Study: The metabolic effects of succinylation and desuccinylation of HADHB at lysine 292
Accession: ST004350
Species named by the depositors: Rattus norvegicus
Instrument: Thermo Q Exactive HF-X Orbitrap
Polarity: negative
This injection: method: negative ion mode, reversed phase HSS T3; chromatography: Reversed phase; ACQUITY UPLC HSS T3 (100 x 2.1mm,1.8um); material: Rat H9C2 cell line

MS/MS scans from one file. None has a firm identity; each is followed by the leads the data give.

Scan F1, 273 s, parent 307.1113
59.013|9 C2H3O2-
74.024|12 C2H4NO2-
78.958|17
80.964|28 HO3S-
87.007|100 C3H3O3-
91.054|14 C7H7-
98.060|14 C5H8NO-
99.056|10 C4H7N2O-
128.035|24 C5H6NO3- (C10H13NS lost)
143.045|36 C5H7N2O3- (C10H12S lost)
150.000|16 C7H4NOS- (C8H15NO2 lost)
170.046|10
199.851|9
229.134|19
ID: Tentative composition C15H19N2O3S-.
Ranked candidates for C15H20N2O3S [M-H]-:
  benzylpenilloic acid, CC1(C)SC(CNC(=O)Cc2ccccc2)NC1C(=O)O: 0.32
  something else: 0.68

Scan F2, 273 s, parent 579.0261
78.958|100 O3P-
96.968|21 H2O4P-
111.019|32 C4H3N2O2-
116.927|11
128.035|14 C5H6NO3-
143.045|13 C5H7N2O3-
152.995|11 C3H6O5P-
158.925|56
254.992|8
272.958|11
305.020|8 C14H10O6P-
323.027|11
384.980|8 C10H10O14P- (C5H11N2O4P lost)
402.987|16
ID: [M-H]- of C15H22N2O18P2; probably Uridine 5'-diphosphoglucuronic acid, O=C(O)C1OC(OP(=O)(O)OP(=O)(O)OCC2OC(n3ccc(=O)[nH]c3=O)C(O)C2O)C(O)C(O)C1O or a near isomer.
Ranked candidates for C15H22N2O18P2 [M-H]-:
  Uridine 5'-diphosphoglucuronic acid, O=C(O)C1OC(OP(=O)(O)OP(=O)(O)OCC2OC(n3ccc(=O)[nH]c3=O)C(O)C2O)C(O)C(O)C1O: 0.86
  something else: 0.14

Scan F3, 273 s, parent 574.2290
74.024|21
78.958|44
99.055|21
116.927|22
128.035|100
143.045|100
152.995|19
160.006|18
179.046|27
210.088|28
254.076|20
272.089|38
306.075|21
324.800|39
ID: Fragments with one fitting formula: 143.045 C5H7N2O3-, 128.035 C5H6NO3-, 99.055 C4H7N2O-, 74.024 C2H4NO2-. No confident formula. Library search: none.

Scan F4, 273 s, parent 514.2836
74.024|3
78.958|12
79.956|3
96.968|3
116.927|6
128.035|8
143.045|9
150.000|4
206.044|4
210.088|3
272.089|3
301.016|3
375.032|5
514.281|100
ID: Tentative composition C26H44NO7S-.

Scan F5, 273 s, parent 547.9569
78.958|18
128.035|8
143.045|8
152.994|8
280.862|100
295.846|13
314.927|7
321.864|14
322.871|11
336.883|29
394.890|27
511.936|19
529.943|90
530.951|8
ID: Reads as inorganic or metal-containing ion.

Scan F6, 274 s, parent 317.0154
59.013|44 C2H3O2-
78.958|25
79.956|8
80.964|94 HO3S-
96.968|5
116.927|26
150.000|6
162.013|22 C9H6OS-•
177.036|100 C10H9OS- (C2H4O5S lost)
178.040|6
178.884|5
196.893|24
216.853|3
237.061|6
ID: Ion C12H13O6S2-, likely [M-H]- of C12H14O6S2; structure open.

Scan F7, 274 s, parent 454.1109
78.958|51
79.956|18
86.023|62 C3H4NO2-
91.054|35 C7H7-
96.968|14
112.002|25
116.927|19
137.071|19 C7H9N2O-
150.002|19
180.112|32 C9H14N3O-
224.103|30 C10H14N3O3-
229.134|100 C14H17N2O-
255.114|22 C12H19N2O2S- (C7H5NO4S lost)
353.040|20 C18H13N2O2S2- (CH11NO4 lost)
ID: Tentative composition C19H24N3O6S2-.

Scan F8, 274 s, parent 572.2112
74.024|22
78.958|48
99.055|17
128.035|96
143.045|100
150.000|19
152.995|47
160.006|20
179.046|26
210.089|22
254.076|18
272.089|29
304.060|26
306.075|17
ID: Fragments with one fitting formula: 143.045 C5H7N2O3-, 128.035 C5H6NO3-, 99.055 C4H7N2O-, 74.024 C2H4NO2-. No confident formula. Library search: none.
